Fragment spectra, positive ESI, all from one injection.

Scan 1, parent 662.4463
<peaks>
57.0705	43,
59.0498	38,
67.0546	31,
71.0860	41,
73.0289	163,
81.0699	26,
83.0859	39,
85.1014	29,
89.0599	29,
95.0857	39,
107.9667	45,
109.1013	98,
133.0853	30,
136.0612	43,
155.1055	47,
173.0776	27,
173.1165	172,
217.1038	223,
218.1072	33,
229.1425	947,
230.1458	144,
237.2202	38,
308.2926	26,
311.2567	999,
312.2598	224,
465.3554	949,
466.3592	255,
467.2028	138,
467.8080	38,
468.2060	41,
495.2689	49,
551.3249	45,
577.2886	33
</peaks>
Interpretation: By mass alone: 109.1013 C8H13+, 73.0289 C3H5O2+. RT 1192 s.

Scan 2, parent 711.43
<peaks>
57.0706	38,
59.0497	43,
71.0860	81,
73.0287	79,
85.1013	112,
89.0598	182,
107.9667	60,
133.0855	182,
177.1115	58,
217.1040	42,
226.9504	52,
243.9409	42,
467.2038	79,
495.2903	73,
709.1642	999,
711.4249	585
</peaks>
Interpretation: By mass alone: 89.0598 C4H9O2+, 85.1013 C6H13+, 73.0287 C3H5O2+, 71.0860 C5H11+. Often a marker: 89.0598 (polyethylene glycol unit); isomers are possible. RT 1190 s.

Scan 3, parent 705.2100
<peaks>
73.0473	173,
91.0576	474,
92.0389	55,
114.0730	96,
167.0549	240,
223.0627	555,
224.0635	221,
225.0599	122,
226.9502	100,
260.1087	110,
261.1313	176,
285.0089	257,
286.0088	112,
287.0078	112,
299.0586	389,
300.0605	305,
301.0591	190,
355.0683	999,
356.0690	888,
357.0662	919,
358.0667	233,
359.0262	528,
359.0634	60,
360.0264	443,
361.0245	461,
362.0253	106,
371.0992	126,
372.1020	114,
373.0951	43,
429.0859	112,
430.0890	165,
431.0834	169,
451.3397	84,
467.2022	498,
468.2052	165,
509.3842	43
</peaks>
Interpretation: Unassigned. RT 1190 s.

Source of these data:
Organism: Nostoc punctiforme
Acquired on: Q Exactive
Preparation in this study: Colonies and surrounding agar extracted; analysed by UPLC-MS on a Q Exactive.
Genotype: wild type
Strain: ATCC 29133 (PCC 73102)
Extract: colony and surrounding agar
Study: Nostoc punctiforme ATCC 29133
Repository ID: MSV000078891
